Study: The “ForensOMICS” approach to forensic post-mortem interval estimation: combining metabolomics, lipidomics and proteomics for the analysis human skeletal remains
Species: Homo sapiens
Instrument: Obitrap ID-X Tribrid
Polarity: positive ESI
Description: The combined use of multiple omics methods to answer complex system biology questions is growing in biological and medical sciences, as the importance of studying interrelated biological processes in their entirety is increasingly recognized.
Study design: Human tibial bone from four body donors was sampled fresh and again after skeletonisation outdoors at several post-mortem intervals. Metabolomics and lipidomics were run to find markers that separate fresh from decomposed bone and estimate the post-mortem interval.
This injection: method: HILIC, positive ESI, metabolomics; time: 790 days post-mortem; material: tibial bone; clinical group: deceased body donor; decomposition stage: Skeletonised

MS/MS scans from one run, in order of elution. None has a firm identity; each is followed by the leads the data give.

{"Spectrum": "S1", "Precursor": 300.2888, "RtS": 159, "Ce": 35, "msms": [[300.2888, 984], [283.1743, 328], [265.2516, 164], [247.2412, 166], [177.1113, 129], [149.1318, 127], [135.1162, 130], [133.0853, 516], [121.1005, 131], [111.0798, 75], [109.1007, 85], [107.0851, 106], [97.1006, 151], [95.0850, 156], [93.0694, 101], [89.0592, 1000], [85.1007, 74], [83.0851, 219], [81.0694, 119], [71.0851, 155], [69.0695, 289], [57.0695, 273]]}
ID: Likely formula C18H34O2 ([M+NH4]+, ion C18H38NO2+).
Assigned peaks: m/z 57.0695 C4H9+ | m/z 69.0695 C5H9+ | m/z 71.0851 C5H11+ | m/z 81.0694 C6H9+ | m/z 83.0851 C6H11+ | m/z 85.1007 C6H13+ | m/z 93.0694 C7H9+ | m/z 95.0850 C7H11+ | m/z 97.1006 C7H13+ | m/z 107.0851 C8H11+ | m/z 109.1007 C8H13+ | m/z 111.0798 C7H11O+ | m/z 121.1005 C9H13+ | m/z 135.1162 C10H15+ | m/z 149.1318 C11H17+ | m/z 247.2412 C18H31+ loss of 2 H2O + NH3 | m/z 265.2516 C18H33O+ loss of H2O + NH3 | m/z 300.2888 C18H38NO2+ (precursor)

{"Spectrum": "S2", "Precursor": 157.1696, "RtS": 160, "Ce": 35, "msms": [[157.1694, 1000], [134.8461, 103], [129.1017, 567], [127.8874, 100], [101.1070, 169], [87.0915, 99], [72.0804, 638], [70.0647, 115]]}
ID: Best ion formula, uncertain: C9H21N2+.
Assigned peaks: m/z 70.0647 C4H8N+ loss of C5H13N | m/z 72.0804 C4H10N+ loss of C5H11N | m/z 87.0915 C4H11N2+ loss of C5H10 | m/z 101.1070 C5H13N2+ loss of C4H8 | m/z 157.1694 C9H21N2+ (precursor)

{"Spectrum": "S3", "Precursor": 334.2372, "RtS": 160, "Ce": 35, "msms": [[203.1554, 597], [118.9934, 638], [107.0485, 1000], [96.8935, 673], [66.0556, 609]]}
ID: Composition C20H32NO3+; not identified further. A better scan would help confirm this.

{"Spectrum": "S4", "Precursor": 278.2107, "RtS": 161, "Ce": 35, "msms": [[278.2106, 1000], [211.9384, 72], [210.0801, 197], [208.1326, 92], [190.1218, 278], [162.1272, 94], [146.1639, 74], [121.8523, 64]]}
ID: Composition C17H28NO2+; not identified further. A better scan would help confirm this.
Assigned peaks: m/z 162.1272 C11H16N+ | m/z 190.1218 C12H16NO+ loss of C5H12O | m/z 208.1326 C12H18NO2+ loss of C5H10 | m/z 278.2106 C17H28NO2+ (precursor)
Possible structures for C17H27NO2 [M+H]+ (probability): 0.13 Venlafaxine, COc1ccc(C(CN(C)C)C2(O)CCCCC2)cc1 | 0.87 other

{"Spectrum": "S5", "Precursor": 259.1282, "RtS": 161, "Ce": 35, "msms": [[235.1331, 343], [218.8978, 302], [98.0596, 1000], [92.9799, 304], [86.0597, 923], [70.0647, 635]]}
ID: Likely formula C11H18N2O5 ([M+H]+, ion C11H19N2O5+). Class: Carboxylic acids and derivatives.
Assigned peaks: m/z 70.0647 C4H8N+ | m/z 86.0597 C4H8NO+ | m/z 98.0596 C5H8NO+

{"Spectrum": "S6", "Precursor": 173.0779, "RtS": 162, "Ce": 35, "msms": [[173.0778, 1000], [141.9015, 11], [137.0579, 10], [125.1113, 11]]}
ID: Composition C6H14NaO4+; not identified further. Another ion of the same compound would help confirm this.

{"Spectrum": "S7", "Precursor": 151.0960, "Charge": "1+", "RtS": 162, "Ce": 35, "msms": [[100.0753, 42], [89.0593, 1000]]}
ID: [M+H]+ of C6H14O4, probably Triethylene glycol, OCCOCCOCCO. Class: Organooxygen compounds.
Assigned peaks: m/z 89.0593 C4H9O2+ (*CCOCCO)
Possible structures for C6H14O4 [M+H]+ (probability): 0.81 Triethylene glycol, OCCOCCOCCO | 0.19 other

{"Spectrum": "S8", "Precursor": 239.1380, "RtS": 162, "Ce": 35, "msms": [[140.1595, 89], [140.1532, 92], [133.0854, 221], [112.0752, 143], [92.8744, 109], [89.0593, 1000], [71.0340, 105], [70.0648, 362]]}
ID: Likely formula C12H18N2O3 ([M+H]+, ion C12H19N2O3+). The spectrum may be mixed.
Assigned peaks: m/z 70.0648 C4H8N+ | m/z 112.0752 C6H10NO+
Possible structures for C12H18N2O3 [M+H]+ (probability): 0.46 CC(=O)N1CCCC1C(=O)N1CCCC1C=O | 0.54 other

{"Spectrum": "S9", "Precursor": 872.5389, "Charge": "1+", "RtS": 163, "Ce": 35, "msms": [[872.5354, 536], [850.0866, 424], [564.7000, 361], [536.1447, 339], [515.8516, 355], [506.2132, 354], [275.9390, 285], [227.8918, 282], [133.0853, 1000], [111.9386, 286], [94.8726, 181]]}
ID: Best ion formula, uncertain: C38H82NO20+. A better scan would help confirm this. Much of the strong signal is not assigned to this ion.

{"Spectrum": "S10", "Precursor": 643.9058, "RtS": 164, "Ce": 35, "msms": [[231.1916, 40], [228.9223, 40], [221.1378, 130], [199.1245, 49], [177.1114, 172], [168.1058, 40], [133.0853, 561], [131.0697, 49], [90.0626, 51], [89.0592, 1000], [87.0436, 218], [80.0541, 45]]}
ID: Unknown. The spectrum may be mixed.

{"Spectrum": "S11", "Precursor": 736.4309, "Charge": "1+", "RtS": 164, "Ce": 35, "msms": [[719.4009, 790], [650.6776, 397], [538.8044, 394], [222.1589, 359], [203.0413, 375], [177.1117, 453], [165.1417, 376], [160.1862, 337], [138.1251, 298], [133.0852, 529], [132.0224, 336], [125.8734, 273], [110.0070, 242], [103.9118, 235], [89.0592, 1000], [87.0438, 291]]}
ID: Not annotated.

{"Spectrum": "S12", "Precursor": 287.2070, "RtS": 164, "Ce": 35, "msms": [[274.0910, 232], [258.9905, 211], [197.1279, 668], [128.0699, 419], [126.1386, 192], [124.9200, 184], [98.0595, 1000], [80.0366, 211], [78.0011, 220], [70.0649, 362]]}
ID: Tentative formulas, best first: C13H27N4O3+ (score 0.34, explains 61%). The spectrum may be mixed.

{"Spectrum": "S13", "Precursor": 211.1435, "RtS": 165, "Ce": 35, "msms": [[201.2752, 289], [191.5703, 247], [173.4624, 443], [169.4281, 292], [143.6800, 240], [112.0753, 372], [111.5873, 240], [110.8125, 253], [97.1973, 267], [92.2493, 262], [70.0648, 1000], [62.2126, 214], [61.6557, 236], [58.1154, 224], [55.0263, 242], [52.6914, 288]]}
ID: Likely formula C11H18N2O2 ([M+H]+, ion C11H19N2O2+). Much of the strong signal is not assigned to this ion.

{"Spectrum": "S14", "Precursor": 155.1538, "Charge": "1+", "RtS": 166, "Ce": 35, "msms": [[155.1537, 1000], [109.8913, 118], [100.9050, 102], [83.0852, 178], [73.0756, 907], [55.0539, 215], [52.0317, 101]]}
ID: Likely formula C9H18N2 ([M+H]+, ion C9H19N2+). Class: Organonitrogen compounds.
Assigned peaks: m/z 55.0539 C4H7+ | m/z 73.0756 C3H9N2+ loss of C6H10 | m/z 83.0852 C6H11+ loss of C3H8N2 | m/z 155.1537 C9H19N2+ (precursor)
Possible structures for C9H18N2 [M+H]+ (probability): 0.06 N'-cyclohexyl-N,N-dimethylmethanimidamide, CN(C)C=NC1CCCCC1 | 0.04 N'-cyclohexylpropanimidamide, CCC(N)=NC1CCCCC1 | 0.03 N-cyclohexyl-N,N'-dimethylmethanimidamide, CN=CN(C)C1CCCCC1 | 0.87 other

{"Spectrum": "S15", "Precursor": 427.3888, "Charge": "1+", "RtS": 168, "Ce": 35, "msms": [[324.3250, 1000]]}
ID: [M+H]+ of C25H50N2O3; a weak lead is carboxymethyl-dimethyl-[3-(octadecanoylamino)propyl]azanium, CCCCCCCCCCCCCCCCCC(=O)NCCC[N+](C)(C)CC(=O)[O-] or something close to it. Class: Carboxylic acids and derivatives.
Assigned peaks: m/z 324.3250 C21H42NO+
Possible structures for C25H50N2O3 [M+H]+ (probability): 0.53 carboxymethyl-dimethyl-[3-(octadecanoylamino)propyl]azanium, CCCCCCCCCCCCCCCCCC(=O)NCCC[N+](C)(C)CC(=O)[O-] | 0.03 CC(C)CCCCCCCCCCCCCCC(=O)NCCC[N+](C)(C)CC(=O)[O-] | 0.44 other

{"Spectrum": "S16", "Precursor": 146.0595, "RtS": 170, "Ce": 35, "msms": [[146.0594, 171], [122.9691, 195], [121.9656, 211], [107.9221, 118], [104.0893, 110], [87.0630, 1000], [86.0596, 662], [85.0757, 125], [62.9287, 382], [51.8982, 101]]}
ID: Best ion formula, uncertain: C9H8NO+. Possibly formed in the source. Much of the strong signal is not assigned to this ion. The spectrum may be mixed.

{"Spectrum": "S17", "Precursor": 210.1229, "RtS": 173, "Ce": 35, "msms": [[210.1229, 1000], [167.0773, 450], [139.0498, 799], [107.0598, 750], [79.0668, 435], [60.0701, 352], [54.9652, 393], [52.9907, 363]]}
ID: Composition C10H16N3O2+; not identified further. A better scan would help confirm this.

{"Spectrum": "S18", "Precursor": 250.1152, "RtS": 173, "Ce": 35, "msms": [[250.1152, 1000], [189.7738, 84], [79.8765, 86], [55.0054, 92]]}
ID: Composition C10H17N3NaO3+; not identified further. Another ion of the same compound would help confirm this.

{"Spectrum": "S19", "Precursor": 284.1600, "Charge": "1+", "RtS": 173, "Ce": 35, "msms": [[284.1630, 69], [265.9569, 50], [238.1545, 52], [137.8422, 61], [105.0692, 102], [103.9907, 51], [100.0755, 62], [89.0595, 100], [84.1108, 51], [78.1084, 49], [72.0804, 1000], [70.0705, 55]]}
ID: Best ion formula, uncertain: C13H22N3O4+.
Assigned peaks: m/z 72.0804 C4H10N+ | m/z 89.0595 C4H9O2+ | m/z 100.0755 C5H10NO+ | m/z 105.0692 C8H9+ | m/z 238.1545 C12H20N3O2+ loss of CH2O2

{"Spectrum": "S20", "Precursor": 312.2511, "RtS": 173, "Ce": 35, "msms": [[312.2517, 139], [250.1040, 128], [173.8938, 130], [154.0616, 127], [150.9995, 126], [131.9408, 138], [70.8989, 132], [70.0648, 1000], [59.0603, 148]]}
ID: No confident match or formula.

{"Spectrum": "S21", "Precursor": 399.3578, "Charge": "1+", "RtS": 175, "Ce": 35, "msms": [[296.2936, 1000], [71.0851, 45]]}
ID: Likely pendecamaine, CCCCCCCCCCCCCCCC(=O)NCCC[N+](C)(C)CC(=O)[O-] or a close isomer (C23H46N2O3, [M+H]+). Class: Carboxylic acids and derivatives.
Assigned peaks: m/z 71.0851 C5H11+ | m/z 296.2936 C19H38NO+
Possible structures for C23H46N2O3 [M+H]+ (probability): 0.81 pendecamaine, CCCCCCCCCCCCCCCC(=O)NCCC[N+](C)(C)CC(=O)[O-] | 0.19 other

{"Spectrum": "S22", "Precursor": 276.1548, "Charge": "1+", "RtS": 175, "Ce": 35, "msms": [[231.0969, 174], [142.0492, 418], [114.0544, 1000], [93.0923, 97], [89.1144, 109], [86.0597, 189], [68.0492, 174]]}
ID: Best ion formula, uncertain: C11H22N3O5+. Class: Carboxylic acids and derivatives.
Assigned peaks: m/z 68.0492 C4H6N+ | m/z 86.0597 C4H8NO+ | m/z 114.0544 C5H8NO2+ | m/z 142.0492 C6H8NO3+ | m/z 231.0969 C9H15N2O5+ loss of C2H7N
